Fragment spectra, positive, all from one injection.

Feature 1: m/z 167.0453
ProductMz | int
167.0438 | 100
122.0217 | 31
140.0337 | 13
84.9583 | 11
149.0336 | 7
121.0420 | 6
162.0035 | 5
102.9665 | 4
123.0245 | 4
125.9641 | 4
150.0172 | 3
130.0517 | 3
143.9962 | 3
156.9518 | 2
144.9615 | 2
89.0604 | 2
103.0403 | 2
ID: Neutral losses: H2O to 149.0336, HCN to 140.0337. Best ion formula, uncertain: C7H7N2O3+. This scan alone may not settle the call. RT 1.7 min.

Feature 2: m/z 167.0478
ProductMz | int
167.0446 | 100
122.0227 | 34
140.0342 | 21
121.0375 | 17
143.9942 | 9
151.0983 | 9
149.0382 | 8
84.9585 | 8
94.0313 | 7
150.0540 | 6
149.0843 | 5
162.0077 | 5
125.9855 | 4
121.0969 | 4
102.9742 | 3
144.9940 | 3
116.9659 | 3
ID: Neutral losses: H2O to 149.0382. No confident formula. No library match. RT 1.7 min.

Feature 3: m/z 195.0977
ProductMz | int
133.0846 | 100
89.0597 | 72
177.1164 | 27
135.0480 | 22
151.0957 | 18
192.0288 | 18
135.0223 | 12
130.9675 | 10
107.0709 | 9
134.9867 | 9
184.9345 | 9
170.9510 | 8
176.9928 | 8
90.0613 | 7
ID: By mass alone: 107.0709 C4H11O3+, 89.0597 C4H9O2+. No confident formula. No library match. RT 1.8 min.

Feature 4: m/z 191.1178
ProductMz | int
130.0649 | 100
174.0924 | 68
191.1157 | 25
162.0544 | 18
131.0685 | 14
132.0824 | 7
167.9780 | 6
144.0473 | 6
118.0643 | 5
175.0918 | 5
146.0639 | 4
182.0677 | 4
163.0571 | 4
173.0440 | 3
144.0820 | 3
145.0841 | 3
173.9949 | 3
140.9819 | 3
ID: Composition C11H15N2O+; not identified further. This scan alone may not settle the call. RT 2.2 min.

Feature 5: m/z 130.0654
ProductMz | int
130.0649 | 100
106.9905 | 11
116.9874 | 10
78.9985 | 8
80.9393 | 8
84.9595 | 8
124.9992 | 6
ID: Best ion formula, uncertain: C9H8N+. May be an in-source fragment. RT 2.2 min.

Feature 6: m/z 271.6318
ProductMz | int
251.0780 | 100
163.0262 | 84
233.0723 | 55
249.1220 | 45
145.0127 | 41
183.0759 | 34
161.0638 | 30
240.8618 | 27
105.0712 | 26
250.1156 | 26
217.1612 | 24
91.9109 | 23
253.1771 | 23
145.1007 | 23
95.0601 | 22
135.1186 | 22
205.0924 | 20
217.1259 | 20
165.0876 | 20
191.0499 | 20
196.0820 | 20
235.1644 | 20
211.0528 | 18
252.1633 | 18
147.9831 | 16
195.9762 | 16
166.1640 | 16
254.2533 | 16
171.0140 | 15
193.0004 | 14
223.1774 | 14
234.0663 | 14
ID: No confident formula. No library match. RT 3.0 min.

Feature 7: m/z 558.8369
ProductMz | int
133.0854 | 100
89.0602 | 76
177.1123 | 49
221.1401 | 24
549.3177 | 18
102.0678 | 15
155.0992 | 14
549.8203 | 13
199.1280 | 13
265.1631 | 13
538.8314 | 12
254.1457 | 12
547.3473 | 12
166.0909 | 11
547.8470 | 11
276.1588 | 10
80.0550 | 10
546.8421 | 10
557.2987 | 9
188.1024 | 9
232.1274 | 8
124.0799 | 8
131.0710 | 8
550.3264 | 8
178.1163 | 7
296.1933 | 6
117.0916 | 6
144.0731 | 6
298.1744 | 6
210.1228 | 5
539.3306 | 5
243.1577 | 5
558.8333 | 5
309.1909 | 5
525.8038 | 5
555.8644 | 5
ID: Neutral losses: HF to 538.8314. By mass alone: 131.0710 C6H11O3+, 117.0916 C6H13O2+, 89.0602 C4H9O2+. No confident formula. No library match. RT 3.7 min.

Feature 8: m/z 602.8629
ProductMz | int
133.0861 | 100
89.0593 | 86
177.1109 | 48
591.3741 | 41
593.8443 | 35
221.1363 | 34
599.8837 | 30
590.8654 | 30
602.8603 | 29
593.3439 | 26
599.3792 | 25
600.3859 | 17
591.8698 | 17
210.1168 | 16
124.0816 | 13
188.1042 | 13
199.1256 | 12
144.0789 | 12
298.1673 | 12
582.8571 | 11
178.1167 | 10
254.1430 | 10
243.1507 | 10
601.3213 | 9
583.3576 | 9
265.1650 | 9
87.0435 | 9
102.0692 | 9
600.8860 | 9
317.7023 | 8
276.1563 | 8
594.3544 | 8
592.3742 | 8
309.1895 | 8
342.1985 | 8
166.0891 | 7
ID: Neutral losses: HF to 582.8571. By mass alone: 89.0593 C4H9O2+, 87.0435 C4H7O2+. No confident formula. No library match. RT 3.7 min.

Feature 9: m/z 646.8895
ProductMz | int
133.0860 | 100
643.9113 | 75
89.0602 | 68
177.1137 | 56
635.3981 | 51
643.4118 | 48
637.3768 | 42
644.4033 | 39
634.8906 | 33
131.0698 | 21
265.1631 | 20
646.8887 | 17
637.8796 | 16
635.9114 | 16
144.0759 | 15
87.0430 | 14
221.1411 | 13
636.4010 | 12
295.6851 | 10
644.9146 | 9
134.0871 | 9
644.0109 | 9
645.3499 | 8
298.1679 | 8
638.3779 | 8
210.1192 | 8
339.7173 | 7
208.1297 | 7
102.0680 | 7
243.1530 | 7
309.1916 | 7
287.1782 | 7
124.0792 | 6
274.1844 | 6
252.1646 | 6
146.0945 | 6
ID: By mass alone: 144.0759 C5H10N3O2+, 89.0602 C4H9O2+, 87.0430 C4H7O2+. No confident formula. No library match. RT 3.8 min.

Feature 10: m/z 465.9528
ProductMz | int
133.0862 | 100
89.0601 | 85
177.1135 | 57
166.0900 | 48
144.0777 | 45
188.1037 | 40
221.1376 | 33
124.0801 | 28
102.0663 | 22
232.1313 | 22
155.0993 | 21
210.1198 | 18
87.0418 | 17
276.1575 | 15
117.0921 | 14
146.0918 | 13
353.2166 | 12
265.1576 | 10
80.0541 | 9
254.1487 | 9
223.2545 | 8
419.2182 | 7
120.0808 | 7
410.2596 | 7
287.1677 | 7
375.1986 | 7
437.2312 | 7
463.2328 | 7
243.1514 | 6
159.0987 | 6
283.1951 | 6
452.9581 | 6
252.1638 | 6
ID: By mass alone: 146.0918 C5H12N3O2+, 120.0808 C8H10N+, 89.0601 C4H9O2+. No confident formula. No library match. RT 3.8 min.

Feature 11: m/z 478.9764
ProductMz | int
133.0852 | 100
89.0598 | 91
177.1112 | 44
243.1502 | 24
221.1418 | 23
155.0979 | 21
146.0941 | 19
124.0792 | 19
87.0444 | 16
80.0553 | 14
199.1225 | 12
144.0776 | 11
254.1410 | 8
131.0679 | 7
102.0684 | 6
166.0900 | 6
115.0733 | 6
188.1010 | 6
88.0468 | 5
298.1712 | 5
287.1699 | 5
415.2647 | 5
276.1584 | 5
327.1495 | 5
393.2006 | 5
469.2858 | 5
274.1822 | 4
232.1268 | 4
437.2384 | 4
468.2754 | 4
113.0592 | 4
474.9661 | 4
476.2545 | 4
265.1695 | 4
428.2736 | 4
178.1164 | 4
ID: By mass alone: 89.0598 C4H9O2+, 87.0444 C4H7O2+. No confident formula. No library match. RT 3.9 min.

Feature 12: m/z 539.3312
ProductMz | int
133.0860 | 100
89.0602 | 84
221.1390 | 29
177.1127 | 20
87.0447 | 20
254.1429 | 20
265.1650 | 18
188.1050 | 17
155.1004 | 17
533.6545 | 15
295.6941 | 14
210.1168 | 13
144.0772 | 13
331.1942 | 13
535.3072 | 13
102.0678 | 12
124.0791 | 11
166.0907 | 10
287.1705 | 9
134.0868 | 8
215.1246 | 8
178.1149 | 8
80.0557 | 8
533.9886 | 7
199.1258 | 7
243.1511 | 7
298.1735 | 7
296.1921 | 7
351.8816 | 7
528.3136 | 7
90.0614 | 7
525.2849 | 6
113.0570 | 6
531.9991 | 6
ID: By mass alone: 89.0602 C4H9O2+, 87.0447 C4H7O2+. No confident formula. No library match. RT 3.9 min.

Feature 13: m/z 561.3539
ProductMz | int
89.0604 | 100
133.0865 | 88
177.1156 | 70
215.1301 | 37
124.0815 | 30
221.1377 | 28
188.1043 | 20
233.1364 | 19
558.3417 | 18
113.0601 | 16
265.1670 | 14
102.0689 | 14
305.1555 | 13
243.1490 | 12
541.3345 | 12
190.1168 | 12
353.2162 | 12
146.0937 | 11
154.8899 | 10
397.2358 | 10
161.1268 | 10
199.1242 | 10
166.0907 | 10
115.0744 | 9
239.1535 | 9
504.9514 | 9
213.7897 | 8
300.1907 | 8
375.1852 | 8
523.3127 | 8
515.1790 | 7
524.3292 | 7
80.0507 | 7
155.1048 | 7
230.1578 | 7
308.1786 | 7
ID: By mass alone: 113.0601 C6H9O2+, 89.0604 C4H9O2+. No confident formula. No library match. RT 4.0 min.

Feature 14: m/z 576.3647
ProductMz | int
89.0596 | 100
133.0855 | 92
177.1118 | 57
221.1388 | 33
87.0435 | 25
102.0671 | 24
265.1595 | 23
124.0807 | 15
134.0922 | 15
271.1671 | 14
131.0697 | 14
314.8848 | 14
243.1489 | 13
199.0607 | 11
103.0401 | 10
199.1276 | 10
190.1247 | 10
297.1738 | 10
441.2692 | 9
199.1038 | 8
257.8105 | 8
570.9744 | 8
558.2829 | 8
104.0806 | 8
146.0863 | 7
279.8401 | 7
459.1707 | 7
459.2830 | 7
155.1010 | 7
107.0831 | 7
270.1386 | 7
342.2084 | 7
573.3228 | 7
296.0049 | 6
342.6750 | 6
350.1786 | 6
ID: Best ion formula, uncertain: C29H55NO8P+. Confidence 0.58. RT 4.0 min.

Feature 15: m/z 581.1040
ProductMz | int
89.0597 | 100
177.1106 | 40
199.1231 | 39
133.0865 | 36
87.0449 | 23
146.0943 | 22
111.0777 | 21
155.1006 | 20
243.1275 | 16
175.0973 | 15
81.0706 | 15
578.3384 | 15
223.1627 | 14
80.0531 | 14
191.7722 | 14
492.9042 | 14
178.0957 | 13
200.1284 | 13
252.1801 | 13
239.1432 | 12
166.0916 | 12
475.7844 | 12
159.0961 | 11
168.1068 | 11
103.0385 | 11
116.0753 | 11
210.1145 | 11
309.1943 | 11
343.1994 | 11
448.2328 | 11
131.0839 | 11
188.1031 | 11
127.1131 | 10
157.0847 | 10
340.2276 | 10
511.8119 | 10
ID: By mass alone: 89.0597 C4H9O2+, 87.0449 C4H7O2+, 81.0706 C6H9+. No confident formula. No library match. RT 4.2 min.

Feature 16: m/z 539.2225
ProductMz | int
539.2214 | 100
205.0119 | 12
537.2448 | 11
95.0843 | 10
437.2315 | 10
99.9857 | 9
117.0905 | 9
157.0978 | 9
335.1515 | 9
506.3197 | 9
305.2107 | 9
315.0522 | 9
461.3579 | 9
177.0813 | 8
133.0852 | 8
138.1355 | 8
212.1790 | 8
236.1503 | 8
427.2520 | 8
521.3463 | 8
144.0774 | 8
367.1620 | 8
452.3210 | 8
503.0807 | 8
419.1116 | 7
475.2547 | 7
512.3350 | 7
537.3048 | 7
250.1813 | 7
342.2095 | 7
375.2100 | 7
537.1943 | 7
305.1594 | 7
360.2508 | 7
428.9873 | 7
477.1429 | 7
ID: Best ion formula, uncertain: C28H36NaO9+. This scan alone may not settle the call. RT 4.4 min.

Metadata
Source: Homo sapiens
Mass spectrometer: maXis
Study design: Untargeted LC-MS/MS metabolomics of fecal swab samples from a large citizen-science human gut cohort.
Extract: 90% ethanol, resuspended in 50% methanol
Material: feces
Clinical group: unhealthy (not otherwise specified)
Project: AmericanGut3K dataset
Accession: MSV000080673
